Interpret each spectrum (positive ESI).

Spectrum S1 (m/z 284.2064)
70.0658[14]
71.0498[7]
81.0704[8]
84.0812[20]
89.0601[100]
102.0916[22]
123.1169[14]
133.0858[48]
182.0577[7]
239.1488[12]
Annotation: Small ions: 102.0916 C5H12NO+, 84.0812 C5H10N+, 81.0704 C6H9+, 71.0498 C4H7O+, 70.0658 C4H8N+. Commonly read as 84.0812 (lysine or pipecolate immonium), though other structures fit. Eluted at 8.4 min.

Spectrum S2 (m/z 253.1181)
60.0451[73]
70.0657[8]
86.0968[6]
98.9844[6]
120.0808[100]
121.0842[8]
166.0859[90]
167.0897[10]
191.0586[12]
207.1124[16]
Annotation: Small ions: 120.0808 C8H10N+, 86.0968 C5H12N+, 70.0657 C4H8N+, 60.0451 C2H6NO+. Commonly read as 120.0808 (phenylalanine immonium), though other structures fit. Eluted at 8.4 min.

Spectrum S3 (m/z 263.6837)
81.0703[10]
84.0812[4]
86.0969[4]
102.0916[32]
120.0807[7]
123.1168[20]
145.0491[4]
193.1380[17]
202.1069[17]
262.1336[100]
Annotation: Unknown. Eluted at 8.4 min.

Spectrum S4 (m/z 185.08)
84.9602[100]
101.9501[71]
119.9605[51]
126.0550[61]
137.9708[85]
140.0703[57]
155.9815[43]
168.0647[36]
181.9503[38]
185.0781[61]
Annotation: Likely inorganic or metal-containing ion. Eluted at 8.4 min.

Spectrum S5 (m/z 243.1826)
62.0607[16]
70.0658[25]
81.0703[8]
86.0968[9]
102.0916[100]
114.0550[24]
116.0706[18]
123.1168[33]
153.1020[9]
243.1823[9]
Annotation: Small ions: 123.1168 C9H15+, 116.0706 C5H10NO2+, 114.0550 C5H8NO2+, 102.0916 C5H12NO+, 86.0968 C5H12N+, 81.0703 C6H9+, 70.0658 C4H8N+, 62.0607 C2H8NO+. Commonly read as 70.0658 (proline immonium), though other structures fit. Eluted at 8.4 min.

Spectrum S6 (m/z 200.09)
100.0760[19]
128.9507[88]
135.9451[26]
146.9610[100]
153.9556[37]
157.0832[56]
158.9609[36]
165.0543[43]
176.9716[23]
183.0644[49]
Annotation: Small ions: 100.0760 C5H10NO+. Eluted at 8.4 min.

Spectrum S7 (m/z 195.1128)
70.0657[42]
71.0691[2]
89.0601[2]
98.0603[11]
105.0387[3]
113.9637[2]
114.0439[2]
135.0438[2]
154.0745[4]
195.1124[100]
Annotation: Small ions: 98.0603 C5H8NO+, 70.0657 C4H8N+. Commonly read as 70.0657 (proline immonium), though other structures fit. Eluted at 8.5 min.

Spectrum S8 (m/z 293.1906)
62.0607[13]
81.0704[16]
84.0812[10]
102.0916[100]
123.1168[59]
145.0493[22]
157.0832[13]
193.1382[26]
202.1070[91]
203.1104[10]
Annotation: Small ions: 123.1168 C9H15+, 102.0916 C5H12NO+, 84.0812 C5H10N+, 81.0704 C6H9+, 62.0607 C2H8NO+. Eluted at 8.5 min.

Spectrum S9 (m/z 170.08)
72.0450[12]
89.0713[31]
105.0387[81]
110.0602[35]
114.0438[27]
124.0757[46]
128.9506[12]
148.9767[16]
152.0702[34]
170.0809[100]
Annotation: Small ions: 124.0757 C7H10NO+, 110.0602 C6H8NO+, 89.0713 C3H9N2O+, 72.0450 C3H6NO+. Eluted at 8.5 min.

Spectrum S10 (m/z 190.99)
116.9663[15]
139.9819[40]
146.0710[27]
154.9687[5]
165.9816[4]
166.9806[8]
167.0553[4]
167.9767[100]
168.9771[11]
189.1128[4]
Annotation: Likely inorganic or metal-containing ion. Eluted at 8.5 min.

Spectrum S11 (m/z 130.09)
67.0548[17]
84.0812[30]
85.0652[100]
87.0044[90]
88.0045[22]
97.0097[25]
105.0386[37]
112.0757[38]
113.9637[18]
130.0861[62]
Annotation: Unknown. Eluted at 8.5 min.

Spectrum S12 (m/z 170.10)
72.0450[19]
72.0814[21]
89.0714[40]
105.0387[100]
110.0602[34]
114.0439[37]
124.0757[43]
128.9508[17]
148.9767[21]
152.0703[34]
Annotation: Small ions: 89.0714 C3H9N2O+, 72.0814 C4H10N+. Eluted at 8.5 min.

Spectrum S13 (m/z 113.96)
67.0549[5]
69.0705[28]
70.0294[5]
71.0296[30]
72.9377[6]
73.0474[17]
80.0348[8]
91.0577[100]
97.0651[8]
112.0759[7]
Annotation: Unassigned. Eluted at 8.5 min.

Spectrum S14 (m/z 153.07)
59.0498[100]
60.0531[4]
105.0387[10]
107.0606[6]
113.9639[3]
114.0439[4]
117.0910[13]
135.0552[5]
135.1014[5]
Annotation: Small ions: 59.0498 C3H7O+. Eluted at 8.5 min.

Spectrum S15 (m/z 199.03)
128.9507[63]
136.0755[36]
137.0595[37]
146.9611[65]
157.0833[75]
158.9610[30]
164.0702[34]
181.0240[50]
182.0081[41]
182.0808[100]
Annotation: No confident match or formula. Eluted at 8.5 min.

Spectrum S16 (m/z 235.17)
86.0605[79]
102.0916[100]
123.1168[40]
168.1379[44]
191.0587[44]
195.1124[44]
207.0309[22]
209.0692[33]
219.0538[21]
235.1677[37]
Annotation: Small ions: 123.1168 C9H15+. Eluted at 8.5 min.

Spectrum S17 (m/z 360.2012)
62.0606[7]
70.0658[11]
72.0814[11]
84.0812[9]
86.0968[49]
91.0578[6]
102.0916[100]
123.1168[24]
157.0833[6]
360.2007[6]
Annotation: Small ions: 123.1168 C9H15+, 102.0916 C5H12NO+, 86.0968 C5H12N+, 84.0812 C5H10N+, 72.0814 C4H10N+, 70.0658 C4H8N+, 62.0606 C2H8NO+. Commonly read as 86.0968 (leucine or isoleucine immonium), though other structures fit. Eluted at 8.5 min.

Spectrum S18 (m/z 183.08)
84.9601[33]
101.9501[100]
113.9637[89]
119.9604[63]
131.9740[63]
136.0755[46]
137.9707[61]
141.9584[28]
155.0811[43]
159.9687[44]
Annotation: Unknown. Eluted at 8.5 min.

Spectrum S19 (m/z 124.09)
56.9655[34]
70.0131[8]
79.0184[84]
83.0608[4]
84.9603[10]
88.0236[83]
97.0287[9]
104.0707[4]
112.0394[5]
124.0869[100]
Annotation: Unassigned. Eluted at 8.5 min.

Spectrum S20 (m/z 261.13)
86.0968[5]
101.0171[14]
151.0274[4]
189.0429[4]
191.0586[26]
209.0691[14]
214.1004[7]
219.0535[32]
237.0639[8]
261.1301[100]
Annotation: Unassigned. Eluted at 8.5 min.

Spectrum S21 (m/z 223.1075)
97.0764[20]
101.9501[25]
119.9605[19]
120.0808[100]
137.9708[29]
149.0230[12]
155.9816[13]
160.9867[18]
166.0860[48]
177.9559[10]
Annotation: Small ions: 120.0808 C8H10N+, 97.0764 C5H9N2+. Commonly read as 120.0808 (phenylalanine immonium), though other structures fit. Eluted at 8.5 min.

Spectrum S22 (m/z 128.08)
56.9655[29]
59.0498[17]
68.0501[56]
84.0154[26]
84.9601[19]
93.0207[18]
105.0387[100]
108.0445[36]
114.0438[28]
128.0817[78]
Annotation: No confident match or formula. Eluted at 8.5 min.

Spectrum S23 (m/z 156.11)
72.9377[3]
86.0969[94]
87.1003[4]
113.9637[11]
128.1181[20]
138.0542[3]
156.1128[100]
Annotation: Small ions: 86.0969 C5H12N+. Commonly read as 86.0969 (leucine or isoleucine immonium), though other structures fit. Eluted at 8.6 min.

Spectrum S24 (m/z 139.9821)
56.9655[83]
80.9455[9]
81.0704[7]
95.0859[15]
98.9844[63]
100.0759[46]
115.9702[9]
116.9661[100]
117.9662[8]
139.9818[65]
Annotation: Unknown. Eluted at 8.6 min.

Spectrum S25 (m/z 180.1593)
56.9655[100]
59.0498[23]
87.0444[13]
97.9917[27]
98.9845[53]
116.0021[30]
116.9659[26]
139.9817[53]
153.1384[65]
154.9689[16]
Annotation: No confident match or formula. Eluted at 8.6 min.

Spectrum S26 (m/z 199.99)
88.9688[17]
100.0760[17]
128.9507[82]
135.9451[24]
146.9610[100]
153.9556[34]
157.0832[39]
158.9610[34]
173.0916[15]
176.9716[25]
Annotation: Likely inorganic or metal-containing ion. Eluted at 8.6 min.

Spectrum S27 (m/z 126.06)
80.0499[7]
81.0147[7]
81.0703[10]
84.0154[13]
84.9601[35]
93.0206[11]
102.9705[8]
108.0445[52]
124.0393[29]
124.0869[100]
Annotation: No confident match or formula. Eluted at 8.6 min.

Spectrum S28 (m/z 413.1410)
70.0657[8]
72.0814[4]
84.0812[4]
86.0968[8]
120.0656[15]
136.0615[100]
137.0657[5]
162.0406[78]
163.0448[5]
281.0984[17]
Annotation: Likely metal adduct ion. Eluted at 8.6 min.

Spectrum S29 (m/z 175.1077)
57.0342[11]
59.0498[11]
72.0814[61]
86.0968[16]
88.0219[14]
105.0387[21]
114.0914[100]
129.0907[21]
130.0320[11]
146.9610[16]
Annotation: Small ions: 114.0914 C6H12NO+, 86.0968 C5H12N+, 72.0814 C4H10N+, 59.0498 C3H7O+. Commonly read as 86.0968 (leucine or isoleucine immonium), though other structures fit. Eluted at 8.6 min.

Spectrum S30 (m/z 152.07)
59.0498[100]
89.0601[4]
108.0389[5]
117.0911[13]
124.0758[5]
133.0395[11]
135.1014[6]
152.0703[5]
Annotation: Small ions: 59.0498 C3H7O+. Eluted at 8.6 min.

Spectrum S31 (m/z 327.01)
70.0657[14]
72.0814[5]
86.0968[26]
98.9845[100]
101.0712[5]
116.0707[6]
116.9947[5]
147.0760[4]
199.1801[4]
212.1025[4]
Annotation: Small ions: 116.0707 C5H10NO2+, 101.0712 C4H9N2O+, 86.0968 C5H12N+, 70.0657 C4H8N+. Commonly read as 86.0968 (leucine or isoleucine immonium), though other structures fit. Eluted at 8.6 min.

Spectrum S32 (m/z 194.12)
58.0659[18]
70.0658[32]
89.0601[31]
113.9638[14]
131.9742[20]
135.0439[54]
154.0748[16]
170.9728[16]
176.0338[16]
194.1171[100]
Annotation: Small ions: 89.0601 C4H9O2+, 70.0658 C4H8N+. Commonly read as 89.0601 (polyethylene glycol unit), 70.0658 (proline immonium), though other structures fit. Eluted at 8.6 min.

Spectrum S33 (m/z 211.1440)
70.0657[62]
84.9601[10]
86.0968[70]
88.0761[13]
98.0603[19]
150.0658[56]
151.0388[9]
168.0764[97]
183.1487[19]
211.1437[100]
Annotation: Small ions: 98.0603 C5H8NO+, 88.0761 C4H10NO+, 86.0968 C5H12N+, 70.0657 C4H8N+. Commonly read as 86.0968 (leucine or isoleucine immonium), 70.0657 (proline immonium), though other structures fit. Eluted at 8.6 min.

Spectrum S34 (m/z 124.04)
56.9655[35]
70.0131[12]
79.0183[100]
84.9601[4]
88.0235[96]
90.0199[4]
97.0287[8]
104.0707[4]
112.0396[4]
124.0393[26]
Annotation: Small ions: 97.0287 C5H5O2+, 79.0183 C5H3O+. Eluted at 8.6 min.

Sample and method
Organism: Nostoc punctiforme
Mass spectrometer: Q Exactive
Preparation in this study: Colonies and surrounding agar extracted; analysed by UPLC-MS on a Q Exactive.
Medium: BG11 agar (with nitrogen)
Genotype: pks2 knockout
Strain: ATCC 29133 (PCC 73102)
Extract: colony and surrounding agar
Project: Nostoc punctiforme ATCC 29133
